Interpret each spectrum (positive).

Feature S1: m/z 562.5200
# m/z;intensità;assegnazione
135.1162;12;C10H15+
263.2370;15;C18H31O+
282.2790;60;C18H36NO+
283.2820;13;
300.2894;12;C18H38NO2+
526.5013;15;
527.4838;18;C36H63O2+ (loss of H2O + NH3)
544.5099;100;C36H66NO2+ (loss of H2O)
545.5125;46;
562.5223;11;C36H68NO3+ precursor
Tentatively the lipid Cer 36:3;O2 (C36H67NO3, [M+H]+). Estimated probability 0.52. RT = 10.4 min

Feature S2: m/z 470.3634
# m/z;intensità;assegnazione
173.0830;4;
188.1067;7;C12H14NO+
201.1148;91;C13H15NO+•
202.1177;12;
216.1384;100;C14H18NO+
217.1414;17;
234.1487;4;
Ion formula probably C30H48NO3+. Estimated probability 0.69. RT = 10.1 min

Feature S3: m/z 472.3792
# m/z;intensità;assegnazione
173.0835;4;
188.1072;8;C12H14NO+
201.1147;91;C13H15NO+•
202.1177;13;
216.1382;100;C14H18NO+
217.1415;16;
234.1485;3;
456.3476;5;C29H46NO3+ (loss of CH4)
C30H50NO3+; most likely C30H49NO3 as [M+H]+. No structure assigned. Estimated probability 0.70. RT = 10.5 min

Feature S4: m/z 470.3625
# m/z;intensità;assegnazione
173.0813;3;
188.1073;9;C12H14NO+
201.1149;88;C13H15NO+•
202.1194;14;
216.1382;100;C14H18NO+
217.1418;14;
218.1182;4;C13H16NO2+
219.1767;8;
234.1482;6;C14H20NO2+
454.3350;4;
Ion formula probably C30H48NO3+. Estimated probability 0.69. RT = 10.1 min

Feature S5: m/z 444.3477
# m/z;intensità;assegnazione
161.0936;3;
188.1062;55;C12H14NO+
189.1130;8;
202.1215;3;
216.1386;89;C14H18NO+
217.1242;15;
218.1174;15;C13H16NO2+
219.1243;5;
234.1492;100;C14H20NO2+
235.1531;14;
Ion formula probably C28H46NO3+. Estimated probability 0.62. RT = 10.3 min

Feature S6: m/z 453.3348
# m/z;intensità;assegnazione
187.0365;100;C9H8NaO3+
188.0394;12;
203.0933;6;
205.0472;9;
218.1198;8;
219.1269;3;
360.2375;3;
453.3360;17;C28H46NaO3+ precursor
Ion formula probably C28H46NaO3+. Another ion of the same compound would help confirm this. Estimated probability 0.69. RT = 10.6 min

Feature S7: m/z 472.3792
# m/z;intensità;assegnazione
173.0838;4;
188.1061;9;C12H14NO+
201.1146;74;C13H15NO+•
202.1187;10;
216.1382;100;C14H18NO+
217.1411;17;
234.1484;8;C14H20NO2+
456.3475;5;C29H46NO3+ (loss of CH4)
C30H50NO3+; most likely C30H49NO3 as [M+H]+. No structure assigned. Estimated probability 0.70. RT = 10.5 min

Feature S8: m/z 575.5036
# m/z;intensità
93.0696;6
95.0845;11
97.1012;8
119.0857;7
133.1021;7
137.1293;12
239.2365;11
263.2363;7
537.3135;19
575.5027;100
Low-mass fragments fit 119.0857 C9H11+, 97.1012 C7H13+, 93.0696 C7H9+. RT = 9.6 min

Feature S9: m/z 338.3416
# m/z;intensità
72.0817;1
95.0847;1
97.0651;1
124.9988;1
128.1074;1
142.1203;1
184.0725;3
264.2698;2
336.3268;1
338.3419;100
Low-mass fragments fit 128.1074 C7H14NO+, 97.0651 C6H9O+. RT = 10.0 min

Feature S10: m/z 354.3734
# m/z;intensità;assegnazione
88.0755;2;
102.0913;2;C5H12NO+
284.2947;44;C18H38NO+ (loss of C5H10)
285.2988;9;
354.3732;100;C23H48NO+ precursor
C23H48NO+; most likely C23H47NO as [M+H]+. No structure assigned. Class: Fatty Acyls. Estimated probability 1.00. RT = 10.1 min.
Candidates for C23H47NO [M+H]+, with the chance of each: amylamine-C18:0, CCCCCCCCCCCCCCCCCC(=O)NCCCCC 0.30; N-(3-methylbutyl)octadecanamide, CCCCCCCCCCCCCCCCCC(=O)NCCC(C)C 0.14; CCCCCNC(=O)CCCCCCCCCCCCCCC(C)C (in silico) 0.05; CCCCCCCCCCCCCCCCCC(=O)NCC(C)CC (in silico) 0.04; something else 0.47

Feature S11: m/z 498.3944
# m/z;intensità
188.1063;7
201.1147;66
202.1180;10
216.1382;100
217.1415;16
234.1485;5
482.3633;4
Ranked ion formulas (unconfirmed): C32H52NO3+ 0.83. Under C32H52NO3+: main product ions: 482.3633 C31H48NO3+, 234.1485 C14H20NO2+, 216.1382 C14H18NO+, 188.1063 C12H14NO+. RT = 10.5 min

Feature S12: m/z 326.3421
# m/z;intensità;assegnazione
88.0762;2;
102.0923;2;
158.1532;1;
256.2634;46;C16H34NO+ (loss of C5H10)
257.2670;7;
326.3419;100;C21H44NO+ precursor
C21H44NO+; most likely C21H43NO as [M+H]+. No structure assigned. Class: Fatty Acyls. Estimated probability 1.00. RT = 9.5 min.
Candidates for C21H43NO [M+H]+, with the chance of each: amylamine-C16:0, CCCCCCCCCCCCCCCC(=O)NCCCCC 0.16; N-(3-methylbutyl)hexadecanamide, CCCCCCCCCCCCCCCC(=O)NCCC(C)C 0.10; CCCCCCCCCCCCCCCC(=O)NCC(C)CC (in silico) 0.06; something else 0.68

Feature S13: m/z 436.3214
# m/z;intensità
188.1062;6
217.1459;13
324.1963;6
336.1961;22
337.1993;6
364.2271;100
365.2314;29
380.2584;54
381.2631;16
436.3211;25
Ranked ion formulas (unconfirmed): C29H42NO2+ 0.80. The first would be C29H41NO2 as [M+H]+. Under C29H42NO2+: fragments: 380.2584 C25H34NO2+, 364.2271 C24H30NO2+, 336.1961 C22H26NO2+, 324.1963 C21H26NO2+, 188.1062 C12H14NO+. Precursor loses C4H8 to 380.2584. RT = 9.9 min

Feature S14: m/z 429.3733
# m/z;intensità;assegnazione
149.0962;7;C10H13O+
163.1110;11;C11H15O+
164.0832;16;C10H12O2+•
165.0905;100;C10H13O2+
166.0930;10;
177.0914;9;C11H13O2+
191.1068;11;C12H15O2+
205.1222;16;C13H17O2+
219.1379;7;C14H19O2+
429.3729;9;C29H49O2+ precursor
C29H49O2+; most likely C29H48O2 as [M+H]+. No structure assigned. Class: Prenol lipids. Estimated probability 0.74. RT = 10.5 min.
Candidates for C29H48O2 [M+H]+, with the chance of each: C=C(C)CCCC(C)CCCC(C)CCCC1(C)CCc2c(C)c(O)c(C)c(C)c2O1 0.30; C=C(C)C(CCC(C)CCCC(C)C)CCC1(C)CCc2c(C)c(O)c(C)c(C)c2O1 0.03; something else 0.67

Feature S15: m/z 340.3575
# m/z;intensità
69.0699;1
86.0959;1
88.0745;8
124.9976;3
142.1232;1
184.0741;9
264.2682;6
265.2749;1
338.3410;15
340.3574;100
Low-mass fragments fit 142.1232 C8H16NO+, 86.0959 C5H12N+, 69.0699 C5H9+. RT = 10.0 min

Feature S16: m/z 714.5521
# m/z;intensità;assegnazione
250.2530;10;C17H32N+
262.2529;100;C18H32N+
263.2563;19;
280.2635;16;C18H34NO+
516.4781;21;C34H62NO2+
517.4818;9;
534.4882;17;C34H64NO3+
575.5037;19;C37H67O4+
576.5096;7;
696.5402;8;C40H74NO8+ (loss of H2O)
Tentatively the lipid HexCer 34:2;O3 (C40H75NO9, [M+H]+). Estimated probability 0.53. RT = 9.9 min

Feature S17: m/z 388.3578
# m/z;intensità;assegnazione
103.0542;3;
105.0697;100;C8H9+
106.0736;8;
122.0955;28;C8H12N+
123.1001;4;
284.2953;7;C18H38NO+
388.3569;55;C26H46NO+ precursor
C26H46NO+; most likely C26H45NO as [M+H]+. No structure assigned. Class: Fatty Acyls. A better scan would help confirm this. Estimated probability 0.91. RT = 10.0 min.
Candidates for C26H45NO [M+H]+, with the chance of each: N-(2-phenylethyl)octadecanamide, CCCCCCCCCCCCCCCCCC(=O)NCCc1ccccc1 (in silico) 0.14; something else 0.86

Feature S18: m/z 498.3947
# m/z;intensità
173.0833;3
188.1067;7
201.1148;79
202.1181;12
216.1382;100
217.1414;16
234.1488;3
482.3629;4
Ranked ion formulas (unconfirmed): C32H52NO3+ 0.71. Under C32H52NO3+: fragment formulas: 482.3629 C31H48NO3+, 216.1382 C14H18NO+, 188.1067 C12H14NO+. RT = 10.6 min

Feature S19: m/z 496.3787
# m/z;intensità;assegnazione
173.0836;3;
188.1069;8;C12H14NO+
201.1149;87;C13H15NO+•
202.1183;13;
216.1381;100;C14H18NO+
217.1416;17;
234.1470;3;
Ion formula probably C32H50NO3+. Estimated probability 0.81. RT = 10.2 min

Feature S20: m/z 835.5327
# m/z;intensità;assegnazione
184.0733;24;C9H12O4+•
239.2367;4;C16H31O+
263.2369;5;C18H31O+
313.2747;4;
575.5037;100;C37H67O4+
576.5070;43;
577.5088;8;
Tentatively the lipid PI 34:2 (C43H79O13P, [M+H]+). Estimated probability 0.64. RT = 9.6 min

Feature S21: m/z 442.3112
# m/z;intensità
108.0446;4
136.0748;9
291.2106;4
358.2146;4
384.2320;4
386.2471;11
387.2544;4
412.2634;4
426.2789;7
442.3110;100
Precursor loses C4H8 to 386.2471. Low-mass fragments fit 108.0446 C6H6NO+. RT = 10.4 min

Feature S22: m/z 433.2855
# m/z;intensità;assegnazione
188.1062;36;C12H14NO+
203.1183;20;C12H15N2O+
216.1362;100;
217.1406;17;
231.1488;53;C14H19N2O+
375.2065;67;C24H27N2O2+ (loss of C4H10)
376.2106;20;
377.2221;40;C24H29N2O2+ (loss of C4H8)
416.2585;21;C28H34NO2+ (loss of NH3)
433.2849;99;C28H37N2O2+ precursor
The ion is C28H37N2O2+. Class: Quinolines and derivatives. Estimated probability 0.95. RT = 9.3 min

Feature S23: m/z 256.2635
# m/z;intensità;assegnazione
70.0653;5;C4H8N+
83.0863;12;C6H11+
84.0807;15;C5H10N+
98.0955;5;C6H12N+
210.2249;5;
238.2506;10;
256.2630;100;C16H34NO+ precursor
C16H34NO+; most likely C16H33NO as [M+H]+. No structure assigned. A better scan would help confirm this. Estimated probability 0.84. RT = 9.2 min

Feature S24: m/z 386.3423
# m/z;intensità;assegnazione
103.0544;3;
105.0699;100;C8H9+
106.0742;9;
122.0966;25;C8H12N+
148.0751;7;C9H10NO+
386.3426;38;C26H44NO+ precursor
Tentatively the lipid FA 18:1 amide of phenethylamine (C26H43NO, [M+H]+). Estimated probability 0.53. RT = 9.5 min

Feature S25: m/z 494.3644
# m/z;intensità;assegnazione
184.0725;7;
187.0373;6;
188.1065;39;C12H14NO+
189.1077;7;
201.1150;16;C13H15NO+•
216.1388;100;C14H18NO+
217.1418;19;
218.1181;22;C13H16NO2+
234.1476;86;
235.1518;12;
Ion formula probably C32H48NO3+. Estimated probability 0.62. RT = 10.1 min

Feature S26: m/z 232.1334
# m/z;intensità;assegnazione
158.0955;10;C11H12N+ (loss of C3H6O2)
161.0854;11;
162.0888;5;
175.0983;14;C11H13NO+•
176.1080;10;
189.0786;40;C11H11NO2+•
190.0846;5;
204.1018;100;C12H14NO2+ (loss of C2H4)
205.1048;10;
232.1330;13;C14H18NO2+ precursor
C14H18NO2+; most likely C14H17NO2 as [M+H]+. No structure assigned. Estimated probability 0.71. RT = 10.2 min.
Candidates for C14H17NO2 [M+H]+, with the chance of each: 6-ethoxy-2,2,4-trimethylquinolin-8-one, CCOC1=CC(=O)C2=NC(C)(C)C=C(C)C2=C1 0.17; something else 0.83

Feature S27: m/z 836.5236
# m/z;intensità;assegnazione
184.0731;100;C5H15NO4P+
185.0762;11;
354.2802;7;C24H36NO+
575.5032;85;C37H67O4+
576.5061;34;
577.5114;7;
695.5029;96;C47H67O4+
696.5061;54;
697.5098;14;
833.5868;7;
Ion formula probably C49H75NO8P+. Class: Glycerophospholipids. Estimated probability 0.88. RT = 10.0 min

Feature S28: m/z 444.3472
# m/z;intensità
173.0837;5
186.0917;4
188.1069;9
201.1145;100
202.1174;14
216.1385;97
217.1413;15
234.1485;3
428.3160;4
Ranked ion formulas (unconfirmed): C28H46NO3+ 0.83. The first would be C28H45NO3 as [M+H]+. Under C28H46NO3+: fragments: 216.1385 C14H18NO+, 188.1069 C12H14NO+. RT = 10.0 min

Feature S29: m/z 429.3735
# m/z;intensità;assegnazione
149.0962;10;C10H13O+
163.1114;12;C11H15O+
164.0830;13;C10H12O2+•
165.0906;100;C10H13O2+
166.0933;10;
177.0910;12;C11H13O2+
191.1047;10;
205.1216;14;C13H17O2+
219.1384;8;C14H19O2+
429.3733;14;C29H49O2+ precursor
C29H49O2+; most likely C29H48O2 as [M+H]+. No structure assigned. Class: Prenol lipids. Estimated probability 0.74. RT = 10.5 min.
Candidates for C29H48O2 [M+H]+, with the chance of each: C=C(C)CCCC(C)CCCC(C)CCCC1(C)CCc2c(C)c(O)c(C)c(C)c2O1 0.30; C=C(C)C(CCC(C)CCCC(C)C)CCC1(C)CCc2c(C)c(O)c(C)c(C)c2O1 0.03; something else 0.67

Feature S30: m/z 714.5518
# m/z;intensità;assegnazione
184.0755;13;C12H10NO+
250.2505;11;
262.2529;100;C18H32N+
263.2559;23;
280.2626;12;C18H34NO+
516.4772;29;C34H62NO2+
517.4809;11;
534.4879;17;C34H64NO3+
575.5037;70;C37H67O4+
576.5043;25;
Tentatively the lipid HexCer 34:2;O3 (C40H75NO9, [M+H]+). Estimated probability 0.53. RT = 10.0 min

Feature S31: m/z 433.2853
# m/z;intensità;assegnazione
188.1060;37;C12H14NO+
203.1182;23;C12H15N2O+
216.1367;100;
217.1412;18;
231.1490;51;C14H19N2O+
375.2069;71;C24H27N2O2+ (loss of C4H10)
376.2115;23;
377.2224;42;C24H29N2O2+ (loss of C4H8)
416.2584;23;C28H34NO2+ (loss of NH3)
433.2852;96;C28H37N2O2+ precursor
The ion is C28H37N2O2+. Class: Quinolines and derivatives. Estimated probability 0.95. RT = 9.3 min

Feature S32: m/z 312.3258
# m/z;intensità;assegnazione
88.0748;3;
102.0913;5;C5H12NO+
116.1070;3;
130.1198;3;
256.2632;78;C16H34NO+ (loss of C4H8)
257.2662;12;
310.3105;4;
312.3263;100;C20H42NO+ precursor
C20H42NO+; most likely C20H41NO as [M+H]+. No structure assigned. Estimated probability 0.98. RT = 9.3 min.
Candidates for C20H41NO [M+H]+, with the chance of each: Palmitamide, N-isobutyl-, CCCCCCCCCCCCCCCC(=O)NCC(C)C 0.09; N-butylhexadecanamide, CCCCCCCCCCCCCCCC(=O)NCCCC 0.08; something else 0.83

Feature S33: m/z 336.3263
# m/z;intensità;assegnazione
72.0813;3;C4H10N+
98.0603;23;C5H8NO+
126.0911;4;C7H12NO+
140.1066;8;C8H14NO+
154.1224;7;C9H16NO+
168.1389;5;C10H18NO+
182.1547;3;C11H20NO+
196.1696;3;C12H22NO+
210.1836;2;
336.3264;100;C22H42NO+ precursor
Tentatively the lipid FA 18:1 amide of pyrrolidine (C22H41NO, [M+H]+). Estimated probability 0.56. RT = 9.5 min

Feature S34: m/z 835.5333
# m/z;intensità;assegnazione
184.0731;16;C9H12O4+•
239.2368;4;
263.2375;4;C18H31O+
313.2736;4;
573.4878;3;
575.5037;100;C37H67O4+
576.5071;42;
577.5095;8;
Tentatively the lipid PI 34:2 (C43H79O13P, [M+H]+). Estimated probability 0.64. RT = 9.5 min

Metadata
Source given for the study: food metagenome
MS platform: maXis
Run details: food category: food_source_complex; extract: ethanol-water (19:1); material: Fish_based_zoo; setting: solid material, frozen; method: C18 reverse phase UHPLC, ESI positive, Bruker maXis impact HD
Data set: GFOP - Food - Beverage - Data set 1
